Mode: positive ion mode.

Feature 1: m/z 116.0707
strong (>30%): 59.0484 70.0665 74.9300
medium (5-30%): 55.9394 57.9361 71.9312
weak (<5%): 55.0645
The ion is C5H10NO2+. May be an in-source fragment. Retention time: 1202 s.

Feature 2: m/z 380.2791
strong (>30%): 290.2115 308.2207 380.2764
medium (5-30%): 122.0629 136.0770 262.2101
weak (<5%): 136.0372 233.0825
Candidate ion formulas, none certain: C22H38NO4+ 0.71. Under C22H38NO4+: main product ions: 308.2207 C18H30NO3+, 290.2115 C18H28NO2+, 136.0770 C8H10NO+. Retention time: 1212 s.

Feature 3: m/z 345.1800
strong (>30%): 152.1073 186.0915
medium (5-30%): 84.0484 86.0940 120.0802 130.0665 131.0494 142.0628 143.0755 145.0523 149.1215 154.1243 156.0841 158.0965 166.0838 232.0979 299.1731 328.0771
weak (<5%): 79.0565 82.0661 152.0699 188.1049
C19H25N2O4+; most likely C19H24N2O4 as [M+H]+. No structure assigned. Retention time: 1215 s.
Peak formulas, by exact mass: 232.0979 C13H14NO3+ loss of C6H11NO; 186.0915 C12H12NO+ loss of C7H13NO3; 158.0965 C11H12N+ loss of C8H13NO4; 152.1073 C9H14NO+ loss of C10H11NO3; 131.0494 C9H7O+; 120.0802 C8H10N+

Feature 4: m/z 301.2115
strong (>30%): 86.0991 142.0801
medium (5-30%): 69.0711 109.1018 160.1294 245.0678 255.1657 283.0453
By mass alone: 109.1018 C8H13+, 69.0711 C5H9+. Retention time: 1220 s.

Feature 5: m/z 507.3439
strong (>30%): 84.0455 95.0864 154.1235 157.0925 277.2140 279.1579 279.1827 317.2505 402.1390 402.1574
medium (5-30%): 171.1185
By mass alone: 154.1235 C9H16NO+, 95.0864 C7H11+, 84.0455 C4H6NO+. Retention time: 1224 s.

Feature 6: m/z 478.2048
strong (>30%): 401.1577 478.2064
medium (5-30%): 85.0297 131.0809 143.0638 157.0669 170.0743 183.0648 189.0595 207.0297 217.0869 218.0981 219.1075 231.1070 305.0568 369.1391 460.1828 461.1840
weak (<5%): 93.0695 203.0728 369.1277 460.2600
By mass alone: 131.0809 C5H11N2O2+, 85.0297 C4H5O2+. Retention time: 1226 s.

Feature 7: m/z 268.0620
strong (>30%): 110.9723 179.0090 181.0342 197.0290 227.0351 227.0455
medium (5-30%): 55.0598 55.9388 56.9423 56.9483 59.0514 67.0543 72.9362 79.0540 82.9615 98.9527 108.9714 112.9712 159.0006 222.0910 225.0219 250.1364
By mass alone: 79.0540 C6H7+, 67.0543 C5H7+. Retention time: 1228 s.

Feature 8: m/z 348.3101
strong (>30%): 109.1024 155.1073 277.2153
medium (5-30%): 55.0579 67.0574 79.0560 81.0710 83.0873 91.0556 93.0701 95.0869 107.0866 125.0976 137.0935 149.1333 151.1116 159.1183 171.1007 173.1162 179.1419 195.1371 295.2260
By mass alone: 109.1024 C8H13+, 107.0866 C8H11+, 93.0701 C7H9+, 81.0710 C6H9+. Retention time: 1229 s.

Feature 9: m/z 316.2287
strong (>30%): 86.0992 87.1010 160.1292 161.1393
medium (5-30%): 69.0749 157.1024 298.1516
Best ion formula, uncertain: C16H31N2O4+. What was isolated is the M+1 isotope of that ion. Retention time: 1231 s.

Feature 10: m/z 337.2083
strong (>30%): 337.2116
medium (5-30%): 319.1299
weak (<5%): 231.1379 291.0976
The ion is C16H30N2NaO4+. Another ion of the same compound would help confirm this. Retention time: 1232 s.

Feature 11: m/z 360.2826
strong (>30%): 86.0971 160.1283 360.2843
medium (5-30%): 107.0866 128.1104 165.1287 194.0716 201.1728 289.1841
By mass alone: 107.0866 C8H11+, 86.0971 C5H12N+. Retention time: 1232 s.

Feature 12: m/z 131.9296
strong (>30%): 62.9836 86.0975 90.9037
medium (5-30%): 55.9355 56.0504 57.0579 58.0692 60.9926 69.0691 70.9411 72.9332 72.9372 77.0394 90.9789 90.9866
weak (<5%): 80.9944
Reads as inorganic or metal-containing ion. Retention time: 1238 s.

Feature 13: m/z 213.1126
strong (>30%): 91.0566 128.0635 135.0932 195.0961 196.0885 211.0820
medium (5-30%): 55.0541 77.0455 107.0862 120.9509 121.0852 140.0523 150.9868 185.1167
By mass alone: 121.0852 C5H13O3+, 107.0862 C8H11+, 55.0541 C4H7+. Retention time: 1238 s.

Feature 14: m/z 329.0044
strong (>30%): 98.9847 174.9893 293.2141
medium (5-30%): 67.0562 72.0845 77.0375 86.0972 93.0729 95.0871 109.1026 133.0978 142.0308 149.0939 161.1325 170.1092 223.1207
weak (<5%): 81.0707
By mass alone: 86.0972 C5H12N+. Retention time: 1240 s.

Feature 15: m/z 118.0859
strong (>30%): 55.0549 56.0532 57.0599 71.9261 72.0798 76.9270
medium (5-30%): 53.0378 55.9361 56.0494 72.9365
The ion is C5H12NO2+. Much of the strong signal is not assigned to this ion. Retention time: 1240 s.

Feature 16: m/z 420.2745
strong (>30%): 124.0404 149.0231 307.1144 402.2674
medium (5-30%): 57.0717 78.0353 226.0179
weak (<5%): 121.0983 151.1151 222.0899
Best ion formula, uncertain: C24H38NO5+. Retention time: 1241 s.
Peak formulas, by exact mass: 402.2674 C24H36NO4+ loss of H2O; 149.0231 C8H5O3+; 124.0404 C6H6NO2+

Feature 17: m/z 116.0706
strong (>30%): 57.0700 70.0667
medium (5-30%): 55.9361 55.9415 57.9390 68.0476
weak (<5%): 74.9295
Best ion formula, uncertain: C5H10NO2+. This spectrum alone may not be enough to confirm it. Retention time: 1243 s.

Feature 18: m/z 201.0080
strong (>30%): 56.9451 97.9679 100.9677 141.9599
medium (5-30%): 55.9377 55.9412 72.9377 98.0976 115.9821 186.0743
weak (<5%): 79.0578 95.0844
Reads as inorganic or metal-containing ion. Retention time: 1250 s.

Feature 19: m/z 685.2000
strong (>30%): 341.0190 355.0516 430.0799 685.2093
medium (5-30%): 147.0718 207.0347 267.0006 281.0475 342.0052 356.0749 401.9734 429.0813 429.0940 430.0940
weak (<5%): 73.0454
Candidate ion formulas, none certain: C34H34N2NaO12+ 0.12. Retention time: 1250 s.

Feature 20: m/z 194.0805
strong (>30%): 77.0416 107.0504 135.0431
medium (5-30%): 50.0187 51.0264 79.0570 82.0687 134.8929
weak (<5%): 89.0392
Best ion formula, uncertain: C10H12NO3+. This spectrum alone may not be enough to confirm it. Retention time: 1255 s.

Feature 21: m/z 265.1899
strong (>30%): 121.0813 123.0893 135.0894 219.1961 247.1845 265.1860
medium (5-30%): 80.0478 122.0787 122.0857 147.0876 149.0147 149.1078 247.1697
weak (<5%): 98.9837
Best ion formula, uncertain: C15H25N2O2+. Much of the strong signal is not assigned to this ion. Retention time: 1256 s.

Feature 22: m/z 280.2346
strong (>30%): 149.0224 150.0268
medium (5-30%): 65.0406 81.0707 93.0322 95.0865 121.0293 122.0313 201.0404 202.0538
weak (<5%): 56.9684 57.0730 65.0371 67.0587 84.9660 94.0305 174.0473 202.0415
No annotation. Retention time: 1256 s.

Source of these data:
Source given for the study: vinegar
Acquired on: Agilent 5977B,  TripleTOF5600
Material: commercial vinegar
Dataset: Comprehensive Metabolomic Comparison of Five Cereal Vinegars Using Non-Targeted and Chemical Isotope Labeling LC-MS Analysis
